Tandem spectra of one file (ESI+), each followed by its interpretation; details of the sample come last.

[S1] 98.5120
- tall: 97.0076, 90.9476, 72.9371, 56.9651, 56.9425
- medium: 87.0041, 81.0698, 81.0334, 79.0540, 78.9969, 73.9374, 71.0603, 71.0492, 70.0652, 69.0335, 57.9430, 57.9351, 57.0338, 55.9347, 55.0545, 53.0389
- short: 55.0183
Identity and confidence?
Formula: undetermined. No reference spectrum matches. Eluted at 382 s.

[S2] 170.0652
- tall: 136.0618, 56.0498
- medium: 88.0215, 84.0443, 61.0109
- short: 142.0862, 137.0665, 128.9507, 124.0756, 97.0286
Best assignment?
Fragments with one fitting formula: 84.0443 C4H6NO+, 56.0498 C3H6N+. Formula: undetermined. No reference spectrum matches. Eluted at 385 s.

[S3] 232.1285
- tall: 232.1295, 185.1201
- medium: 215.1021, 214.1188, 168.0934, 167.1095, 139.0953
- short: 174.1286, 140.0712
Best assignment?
Tentative composition C9H18N3O4+. This ion alone may not settle the call. Some main peaks are unassigned, so the spectrum may be mixed. Eluted at 386 s.

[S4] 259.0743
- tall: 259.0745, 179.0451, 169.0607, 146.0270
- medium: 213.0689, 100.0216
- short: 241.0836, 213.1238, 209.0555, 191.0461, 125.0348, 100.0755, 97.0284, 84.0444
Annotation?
Tentative composition C10H15N2O4S+. This scan alone may not settle the call. Confidence 0.76. Eluted at 386 s.
Fragment ions: 100.0216 C4H6NS+; 146.0270 C5H8NO2S+; 169.0607 C7H9N2O3+; 179.0451 C8H7N2O3+; 213.0689 C9H13N2O2S+; 259.0745 C10H15N2O4S+ precursor

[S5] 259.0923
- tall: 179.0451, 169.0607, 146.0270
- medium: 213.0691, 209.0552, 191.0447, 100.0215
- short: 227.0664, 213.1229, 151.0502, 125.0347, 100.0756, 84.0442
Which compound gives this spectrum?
Tentative composition C10H15N2O6+. Confidence 0.51. Eluted at 386 s.
Fragment ions: 84.0442 C4H6NO+; 169.0607 C7H9N2O3+; 179.0451 C8H7N2O3+; 191.0447 C9H7N2O3+; 209.0552 C9H9N2O4+

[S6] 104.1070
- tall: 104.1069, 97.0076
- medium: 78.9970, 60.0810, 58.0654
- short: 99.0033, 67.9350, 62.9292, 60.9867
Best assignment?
Composition C5H14NO+; not identified further. Eluted at 386 s.

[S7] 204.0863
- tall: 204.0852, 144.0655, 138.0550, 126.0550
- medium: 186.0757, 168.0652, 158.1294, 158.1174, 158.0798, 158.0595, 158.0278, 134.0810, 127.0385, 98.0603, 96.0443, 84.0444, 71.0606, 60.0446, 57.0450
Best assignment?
Likely N-acetylglucosamine, CC(=O)NC1C(O)OC(CO)C(O)C1O or a close isomer (C8H15NO6, [M+H-H2O]+). Confidence 0.75. Eluted at 387 s.
Fragment ions: 60.0446 C2H6NO+; 84.0444 C4H6NO+; 96.0443 C5H6NO+; 98.0603 C5H8NO+; 126.0550 C6H8NO2+; 127.0385 C6H7O3+; 134.0810 C5H12NO3+; 138.0550 C7H8NO2+; 144.0655 C6H10NO3+; 168.0652 C8H10NO3+; 186.0757 C8H12NO4+; 204.0852 C8H14NO5+ precursor
Chance of each structure for C8H15NO6 [M+H-H2O]+: N-acetylglucosamine, CC(=O)NC1C(O)OC(CO)C(O)C1O, p=0.22; N-Acetyl-D-Mannosamine, CC(=O)NC(C=O)C(O)C(O)C(O)CO, p=0.05; not listed, p=0.73

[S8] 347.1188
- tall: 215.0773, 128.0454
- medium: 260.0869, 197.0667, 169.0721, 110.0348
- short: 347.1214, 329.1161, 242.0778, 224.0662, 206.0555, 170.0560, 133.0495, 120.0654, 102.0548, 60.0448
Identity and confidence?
Tentative composition C12H19N4O8+. Confidence 0.51. Eluted at 389 s.
Fragment ions: 110.0348 C4H4N3O+; 128.0454 C4H6N3O2+; 169.0721 C6H9N4O2+; 197.0667 C7H9N4O3+; 215.0773 C7H11N4O4+; 260.0869 C9H14N3O6+; 347.1214 C12H19N4O8+ precursor

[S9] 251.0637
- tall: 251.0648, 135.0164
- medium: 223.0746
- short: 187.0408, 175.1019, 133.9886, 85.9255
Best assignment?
[M+Na]+ of C9H12N2O5; a weak lead is deoxyuridine, O=c1ccn(C2CC(O)C(CO)O2)c(=O)[nH]1 or something close to it. Confidence 0.66. Eluted at 389 s.
Fragment ions: 135.0164 C4H4N2NaO2+; 251.0648 C9H12N2NaO5+ precursor
Chance of each structure for C9H12N2O5 [M+Na]+: deoxyuridine, O=c1ccn(C2CC(O)C(CO)O2)c(=O)[nH]1, p=0.49; not listed, p=0.51

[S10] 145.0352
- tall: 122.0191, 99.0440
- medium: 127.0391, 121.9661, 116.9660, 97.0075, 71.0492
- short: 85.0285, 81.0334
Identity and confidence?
Fragments with one fitting formula: 99.0440 C5H7O2+, 71.0492 C4H7O+. Formula: undetermined. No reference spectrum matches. Eluted at 390 s.

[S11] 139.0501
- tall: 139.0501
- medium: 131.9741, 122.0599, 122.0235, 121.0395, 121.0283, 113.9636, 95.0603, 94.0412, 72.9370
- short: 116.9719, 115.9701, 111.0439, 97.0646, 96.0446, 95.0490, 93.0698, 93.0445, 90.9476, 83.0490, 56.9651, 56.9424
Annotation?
Ion C6H7N2O2+, likely [M+H]+ of C6H6N2O2; structure open. Eluted at 390 s.

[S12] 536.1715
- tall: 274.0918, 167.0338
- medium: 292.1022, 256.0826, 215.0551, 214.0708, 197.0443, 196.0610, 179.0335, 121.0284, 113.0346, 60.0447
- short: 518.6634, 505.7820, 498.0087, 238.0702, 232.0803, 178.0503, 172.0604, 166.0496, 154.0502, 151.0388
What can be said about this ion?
Fragments with one fitting formula: 113.0346 C4H5N2O2+, 60.0447 C2H6NO+. Tentative formulas, best first: C20H30N3O14+, score 0.49. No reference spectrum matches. Eluted at 392 s.

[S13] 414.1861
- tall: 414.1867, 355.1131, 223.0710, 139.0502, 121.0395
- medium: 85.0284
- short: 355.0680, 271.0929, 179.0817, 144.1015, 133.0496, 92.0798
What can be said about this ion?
Tentative composition C18H28N3O8+. Confidence 0.70. Eluted at 393 s.
Fragment ions: 85.0284 C4H5O2+; 121.0395 C6H5N2O+; 139.0502 C6H7N2O2+; 179.0817 C9H11N2O2+; 223.0710 C10H11N2O4+; 355.1131 C15H19N2O8+; 414.1867 C18H28N3O8+ precursor
Chance of each structure for C18H27N3O8 [M+H]+: C[N+](C)(C)CC(CC(=O)[O-])OC(=O)c1cn(C2OC(CO)C(O)C2O)ccc1=N (in silico), p=0.11; not listed, p=0.89

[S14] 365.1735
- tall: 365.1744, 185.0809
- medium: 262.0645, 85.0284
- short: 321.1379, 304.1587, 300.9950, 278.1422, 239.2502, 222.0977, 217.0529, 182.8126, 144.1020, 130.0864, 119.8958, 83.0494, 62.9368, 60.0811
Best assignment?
Ion C15H29N2O6S+, likely [M+H]+ of C15H28N2O6S; structure open. Confidence 0.70. Eluted at 394 s.
Fragment ions: 60.0811 C3H10N+; 83.0494 C5H7O+; 85.0284 C4H5O2+; 130.0864 C6H12NO2+; 144.1020 C7H14NO2+; 185.0809 C9H13O4+; 217.0529 C9H13O4S+; 222.0977 C8H16NO6+; 278.1422 C12H24NO4S+; 304.1587 C14H26NO4S+; 321.1379 C14H25O6S+; 365.1744 C15H29N2O6S+ precursor
Chance of each structure for C15H28N2O6S [M+H]+: CC(SCC(N)C(=O)O)C(C)C(=O)OC(CC(=O)[O-])C[N+](C)(C)C (in silico), p=0.12; not listed, p=0.88

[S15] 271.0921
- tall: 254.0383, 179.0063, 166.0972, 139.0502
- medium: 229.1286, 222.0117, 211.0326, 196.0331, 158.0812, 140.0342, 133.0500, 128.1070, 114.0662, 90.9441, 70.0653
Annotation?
Ion C11H15N2O6+, likely [M+H]+ of C11H14N2O6; structure open. Eluted at 395 s.

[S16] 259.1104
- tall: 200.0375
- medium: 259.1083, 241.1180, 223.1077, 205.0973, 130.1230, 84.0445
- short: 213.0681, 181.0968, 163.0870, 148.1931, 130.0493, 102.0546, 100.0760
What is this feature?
Mass differences fit C3H9N to 200.0375. Tentative formulas, best first: C11H19N2O3S+, score 0.83. Top candidate: [M+H]+ of C11H18N2O3S. Under C11H19N2O3S+: assigned ions: 223.1077 C11H15N2O3+, 205.0973 C11H13N2O2+, 200.0375 C8H10NO3S+, 181.0968 C9H13N2O2+, 163.0870 C9H11N2O+, 130.1230 C7H16NO+, 84.0445 C4H6NO+. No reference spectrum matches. Eluted at 396 s.

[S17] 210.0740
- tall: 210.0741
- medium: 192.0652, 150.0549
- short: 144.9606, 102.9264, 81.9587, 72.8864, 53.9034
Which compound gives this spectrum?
Composition C8H13NNaO4+; not identified further. This ion alone may not settle the call. Eluted at 397 s.

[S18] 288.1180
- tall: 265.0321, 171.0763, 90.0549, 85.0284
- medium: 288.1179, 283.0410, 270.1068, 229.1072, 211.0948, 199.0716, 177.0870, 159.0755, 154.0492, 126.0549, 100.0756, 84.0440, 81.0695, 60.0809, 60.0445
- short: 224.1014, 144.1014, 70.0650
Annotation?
Tentative composition C11H18N3O6+. This scan alone may not settle the call. Confidence 0.61. Eluted at 398 s.
Fragment ions: 60.0445 C2H6NO+; 60.0809 C3H10N+; 70.0650 C4H8N+; 81.0695 C6H9+; 84.0440 C4H6NO+; 85.0284 C4H5O2+; 90.0549 C3H8NO2+; 100.0756 C5H10NO+; 126.0549 C6H8NO2+; 144.1014 C7H14NO2+; 154.0492 C7H8NO3+; 159.0755 C6H11N2O3+; 171.0763 C7H11N2O3+; 177.0870 C6H13N2O4+; 199.0716 C8H11N2O4+; 288.1179 C11H18N3O6+ precursor

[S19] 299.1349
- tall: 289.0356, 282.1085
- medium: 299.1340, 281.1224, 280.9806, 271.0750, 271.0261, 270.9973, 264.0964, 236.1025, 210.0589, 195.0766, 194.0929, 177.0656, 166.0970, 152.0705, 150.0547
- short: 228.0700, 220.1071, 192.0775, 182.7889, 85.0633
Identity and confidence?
Tentative composition C12H19N4O5+. Confidence 0.82. Eluted at 400 s.
Fragment ions: 150.0547 C8H8NO2+; 152.0705 C8H10NO2+; 166.0970 C8H12N3O+; 177.0656 C9H9N2O2+; 194.0929 C9H12N3O2+; 195.0766 C9H11N2O3+; 220.1071 C11H14N3O2+; 236.1025 C11H14N3O3+; 282.1085 C12H16N3O5+; 299.1340 C12H19N4O5+ precursor

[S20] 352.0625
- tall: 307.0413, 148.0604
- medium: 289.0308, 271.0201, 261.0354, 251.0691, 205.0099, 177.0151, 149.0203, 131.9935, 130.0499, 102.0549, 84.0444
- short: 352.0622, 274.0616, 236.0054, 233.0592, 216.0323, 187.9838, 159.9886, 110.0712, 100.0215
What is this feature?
Ion C11H18N3O6S2+, likely [M+H]+ of C11H17N3O6S2; structure open. Confidence 0.81. Eluted at 400 s.
Fragment ions: 84.0444 C4H6NO+; 102.0549 C4H8NO2+; 130.0499 C5H8NO3+; 148.0604 C5H10NO4+; 149.0203 C4H9N2S2+; 205.0099 C6H9N2O2S2+; 251.0691 C8H15N2O5S+; 261.0354 C9H13N2O3S2+; 271.0201 C10H11N2O3S2+; 289.0308 C10H13N2O4S2+; 307.0413 C10H15N2O5S2+; 352.0622 C11H18N3O6S2+ precursor

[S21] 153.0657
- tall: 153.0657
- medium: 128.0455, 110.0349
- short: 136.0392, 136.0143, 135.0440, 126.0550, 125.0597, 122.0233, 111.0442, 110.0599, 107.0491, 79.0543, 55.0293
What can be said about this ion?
Composition C7H9N2O2+; not identified further. Eluted at 400 s.

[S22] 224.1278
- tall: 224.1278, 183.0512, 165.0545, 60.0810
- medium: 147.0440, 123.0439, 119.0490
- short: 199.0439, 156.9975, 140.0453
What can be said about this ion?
Tentative composition C12H18NO3+. Confidence 0.74. Eluted at 400 s.
Fragment ions: 60.0810 C3H10N+; 119.0490 C8H7O+; 123.0439 C7H7O2+; 147.0440 C9H7O2+; 165.0545 C9H9O3+; 224.1278 C12H18NO3+ precursor

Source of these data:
Organism: Homo sapiens
Sample metadata: material: meconium; method: LC-MS/MS positive, data-dependent MS2 setting IE0
Study: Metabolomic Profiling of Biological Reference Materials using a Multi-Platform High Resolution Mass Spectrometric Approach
